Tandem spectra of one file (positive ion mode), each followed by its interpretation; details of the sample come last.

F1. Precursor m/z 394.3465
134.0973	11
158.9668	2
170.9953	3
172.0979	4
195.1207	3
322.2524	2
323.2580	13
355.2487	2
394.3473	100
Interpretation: Composition C28H44N+; not identified further. Retention 11.0 min.

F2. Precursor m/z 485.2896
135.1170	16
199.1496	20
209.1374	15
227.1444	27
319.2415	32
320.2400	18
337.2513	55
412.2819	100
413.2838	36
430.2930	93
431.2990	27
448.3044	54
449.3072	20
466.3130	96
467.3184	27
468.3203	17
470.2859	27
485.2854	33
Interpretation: Low-mass fragments fit 135.1170 C10H15+. No confident formula. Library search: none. Retention 3.0 min.

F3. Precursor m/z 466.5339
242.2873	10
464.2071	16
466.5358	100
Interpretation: Tentative composition C32H68N+. A better scan would help confirm this. Retention 12.3 min.

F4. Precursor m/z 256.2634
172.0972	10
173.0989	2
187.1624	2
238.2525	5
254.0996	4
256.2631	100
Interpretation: Tentative composition C16H34NO+. Retention 9.1 min.

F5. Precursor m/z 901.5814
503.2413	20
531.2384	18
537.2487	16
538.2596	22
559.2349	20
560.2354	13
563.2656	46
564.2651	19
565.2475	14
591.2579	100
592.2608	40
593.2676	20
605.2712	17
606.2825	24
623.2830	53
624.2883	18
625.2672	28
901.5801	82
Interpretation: Tentative composition C56H77N4O6+. A better scan would help confirm this. Confidence 0.63. Retention 11.9 min.
Ranked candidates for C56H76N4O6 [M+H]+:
  C=CC1=C(C)C2=NC1=CC1=NC(=CC3=C(C)C4=C(O)C(OC)(C(=O)OC)C(=C5NC(=C2)C(C)C5CCC(=O)OCC=C(C)CCCC(C)CCCC(C)CCCC(C)C)C4=N3)C(CC)=C1C: 10%
  something else: 90%
Peak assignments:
  901.5801 precursor
  623.2830 C36H39N4O6+
  606.2825 C38H40NO6+
  593.2676 C36H37N2O6+
  591.2579 C35H35N4O5+
  565.2475 C33H33N4O5+
  564.2651 C35H36N2O5+•
  563.2656 C34H35N4O4+
  559.2349 C34H31N4O4+
  538.2596 C34H36NO5+
  537.2487 C32H33N4O4+
  531.2384 C33H31N4O3+

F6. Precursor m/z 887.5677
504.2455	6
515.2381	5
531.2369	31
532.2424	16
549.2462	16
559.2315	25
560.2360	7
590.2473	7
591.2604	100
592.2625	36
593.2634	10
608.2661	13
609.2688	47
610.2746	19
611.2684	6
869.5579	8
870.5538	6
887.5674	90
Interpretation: Tentative composition C55H75N4O6+. Class: Tetrapyrroles and derivatives. A better scan would help confirm this. Confidence 0.78. Retention 10.9 min.
Ranked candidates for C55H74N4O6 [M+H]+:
  Bacteriochlorophyll B, CC=C1c2cc3[nH]c4c(c3C)C(=O)C(C(=O)OC)c4c3nc(cc4[nH]c(cc(n2)C1C)c(C(C)=O)c4C)C(C)C3CCC(=O)OCC=C(C)CCCC(C)CCCC(C)CCCC(C)C: 17%
  C=Cc1c2[nH]c(c1C)C=C1NC(=C3c4[nH]c(c(C)c4C(=O)C3C(=O)OC)C=c3[nH]c(c(C=O)c3CC)=C2)C(CCC(=O)OCC=C(C)CCCC(C)CCCC(C)CCCC(C)C)C1C: 3%
  something else: 80%
Peak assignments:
  887.5674 precursor
  869.5579 C55H73N4O5+ (H2O lost)
  609.2688 C35H37N4O6+
  608.2661 C35H36N4O6+•
  591.2604 C35H35N4O5+
  559.2315 C34H31N4O4+
  549.2462 C33H33N4O4+
  532.2424 C30H34N3O6+
  531.2369 C33H31N4O3+
  504.2455 C29H34N3O5+

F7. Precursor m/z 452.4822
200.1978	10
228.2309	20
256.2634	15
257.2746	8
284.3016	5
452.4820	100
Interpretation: Likely formula C30H61NO ([M+H]+, ion C30H62NO+). A better scan would help confirm this. Confidence 0.72. Retention 12.2 min.
Ranked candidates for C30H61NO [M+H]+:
  N-octadecyldodecanamide, CCCCCCCCCCCCCCCCCCNC(=O)CCCCCCCCCCC: 38%
  N-tetradecylhexadecanamide, CCCCCCCCCCCCCCCC(=O)NCCCCCCCCCCCCCC: 6%
  something else: 56%
Peak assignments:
  452.4820 precursor
  256.2634 C16H34NO+
  228.2309 C14H30NO+

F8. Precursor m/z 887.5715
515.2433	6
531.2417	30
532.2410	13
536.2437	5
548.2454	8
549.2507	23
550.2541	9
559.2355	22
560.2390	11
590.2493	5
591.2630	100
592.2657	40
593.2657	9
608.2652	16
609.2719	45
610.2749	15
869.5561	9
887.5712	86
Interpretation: Tentative composition C55H75N4O6+. A better scan would help confirm this. Confidence 0.73. Retention 11.5 min.
Peak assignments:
  887.5712 precursor
  869.5561 C55H73N4O5+ (H2O lost)
  609.2719 C35H37N4O6+
  608.2652 C35H36N4O6+•
  591.2630 C35H35N4O5+
  590.2493 C37H36NO6+
  559.2355 C34H31N4O4+
  549.2507 C33H33N4O4+
  548.2454 C35H34NO5+
  536.2437 C34H34NO5+
  532.2410 C30H34N3O6+
  531.2417 C33H31N4O3+

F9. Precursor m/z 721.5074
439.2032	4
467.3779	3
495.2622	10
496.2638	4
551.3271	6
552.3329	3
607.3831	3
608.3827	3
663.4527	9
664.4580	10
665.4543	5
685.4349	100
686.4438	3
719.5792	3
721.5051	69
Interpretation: Tentative composition C44H70N2O4P+. This ion alone may not settle the call. Much of the strong signal is not assigned to this ion. Retention 11.2 min.

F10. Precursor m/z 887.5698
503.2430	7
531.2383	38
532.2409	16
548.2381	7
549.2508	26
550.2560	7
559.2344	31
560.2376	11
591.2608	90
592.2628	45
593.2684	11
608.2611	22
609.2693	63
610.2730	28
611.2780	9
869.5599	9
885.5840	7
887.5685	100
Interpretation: Likely formula C55H74N4O6 ([M+H]+, ion C55H75N4O6+). Class: Tetrapyrroles and derivatives. A better scan would help confirm this. Confidence 0.72. Retention 12.0 min.
Ranked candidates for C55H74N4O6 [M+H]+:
  Bacteriochlorophyll B, CC=C1c2cc3[nH]c4c(c3C)C(=O)C(C(=O)OC)c4c3nc(cc4[nH]c(cc(n2)C1C)c(C(C)=O)c4C)C(C)C3CCC(=O)OCC=C(C)CCCC(C)CCCC(C)CCCC(C)C: 16%
  C=Cc1c(=CO)c2cc3nc(c4c5nc(cc6[nH]c(cc1[nH]2)c(C)c6CC)=C(C)C5=C(O)C4C(=O)OC)C(CCC(=O)OCC=C(C)CCCC(C)CCCC(C)CCCC(C)C)C3C: 4%
  C=CC1=C(C)c2cc3[nH]c(c4c5[nH]c(cc6nc(cc1n2)C(CO)=C6CC)c(C)c5C(O)=C4C(=O)OC)C(CCC(=O)OCC=C(C)CCCC(C)CCCC(C)CCCC(C)C)C3C: 3%
  something else: 77%
Peak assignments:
  887.5685 precursor
  869.5599 C55H73N4O5+ (H2O lost)
  609.2693 C35H37N4O6+
  608.2611 C35H36N4O6+•
  591.2608 C35H35N4O5+
  559.2344 C34H31N4O4+
  549.2508 C33H33N4O4+
  531.2383 C33H31N4O3+

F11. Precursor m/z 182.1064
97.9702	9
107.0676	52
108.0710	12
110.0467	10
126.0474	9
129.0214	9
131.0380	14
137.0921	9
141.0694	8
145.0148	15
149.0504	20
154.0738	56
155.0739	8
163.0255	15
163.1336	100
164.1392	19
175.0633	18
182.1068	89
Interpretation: Losses from the precursor: C2H4 to 154.0738. No confident formula. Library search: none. Retention 2.8 min.

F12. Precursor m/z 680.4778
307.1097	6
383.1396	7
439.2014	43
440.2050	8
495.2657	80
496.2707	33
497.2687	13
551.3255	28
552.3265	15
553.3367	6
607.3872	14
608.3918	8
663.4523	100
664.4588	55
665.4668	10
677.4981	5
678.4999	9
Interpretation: Likely Tris(2,4-di-tert-butylphenyl)phosphate, CC(C)(C)c1ccc(OP(=O)(Oc2ccc(C(C)(C)C)cc2C(C)(C)C)Oc2ccc(C(C)(C)C)cc2C(C)(C)C)c(C(C)(C)C)c1 (C42H63O4P, [M+NH4]+). Confidence 0.83. Retention 11.2 min.
Ranked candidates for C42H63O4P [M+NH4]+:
  Tris(2,4-di-tert-butylphenyl)phosphate, CC(C)(C)c1ccc(OP(=O)(Oc2ccc(C(C)(C)C)cc2C(C)(C)C)Oc2ccc(C(C)(C)C)cc2C(C)(C)C)c(C(C)(C)C)c1: 83%
  something else: 17%
Peak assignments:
  664.4588 C42H65O4P+•
  663.4523 C42H64O4P+ (NH3 lost)
  607.3872 C38H56O4P+ (C4H11N lost)
  552.3265 C33H47NO4P+
  551.3255 C34H48O4P+
  495.2657 C30H40O4P+
  439.2014 C26H32O4P+
  383.1396 C22H24O4P+

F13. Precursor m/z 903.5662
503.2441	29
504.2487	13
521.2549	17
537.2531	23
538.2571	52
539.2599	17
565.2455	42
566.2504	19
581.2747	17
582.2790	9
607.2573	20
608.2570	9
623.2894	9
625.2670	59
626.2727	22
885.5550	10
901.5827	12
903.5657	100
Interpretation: Tentatively C=Cc1c(C)c2cc3nc(c4c5nc(cc6[nH]c(cc1[nH]2)c(C)c6CC)C(C)=C5C(=O)OC4(O)C(=O)OC)C(CCC(=O)OCC=C(C)CCCC(C)CCCC(C)CCCC(C)C)C3C or a related isomer (C55H74N4O7, [M+H]+). Class: Tetrapyrroles and derivatives. Confidence 0.52. Retention 12.3 min.
Ranked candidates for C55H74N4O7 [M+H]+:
  C=Cc1c(C)c2cc3nc(c4c5nc(cc6[nH]c(cc1[nH]2)c(C)c6CC)C(C)=C5C(=O)OC4(O)C(=O)OC)C(CCC(=O)OCC=C(C)CCCC(C)CCCC(C)CCCC(C)C)C3C: 52%
  CCC1=C(C)C2=NC1=CC1=C(C)C3=C(O)C(O)(C(=O)OC)C(=C4NC(=CC5=NC(=C2)C(C(C)=O)=C5C)C(C)C4CCC(=O)OCC=C(C)CCCC(C)CCCC(C)CCCC(C)C)C3=N1: 3%
  something else: 45%
Peak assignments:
  903.5657 precursor
  885.5550 C55H73N4O6+ (H2O lost)
  625.2670 C35H37N4O7+
  623.2894 C36H39N4O6+
  607.2573 C35H35N4O6+
  582.2790 C40H38O4+•
  581.2747 C34H37N4O5+
  565.2455 C33H33N4O5+
  537.2531 C34H35NO5+•

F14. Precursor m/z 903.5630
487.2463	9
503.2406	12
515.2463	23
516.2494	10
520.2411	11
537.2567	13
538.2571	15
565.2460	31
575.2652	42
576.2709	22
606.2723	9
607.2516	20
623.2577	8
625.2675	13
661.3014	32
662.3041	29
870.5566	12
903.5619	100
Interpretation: Tentative composition C55H75N4O7+. A better scan would help confirm this. Confidence 0.75. Retention 11.5 min.
Peak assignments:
  903.5619 precursor
  661.3014 C39H41N4O6+
  625.2675 C35H37N4O7+
  607.2516 C35H35N4O6+
  606.2723 C37H38N2O6+•
  575.2652 C35H35N4O4+
  565.2460 C33H33N4O5+
  537.2567 C30H37N2O7+
  520.2411 C29H34N3O6+

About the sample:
Instrument: maXis
Run type: blank
Title: Cyanobacteria Plate 32 33 34
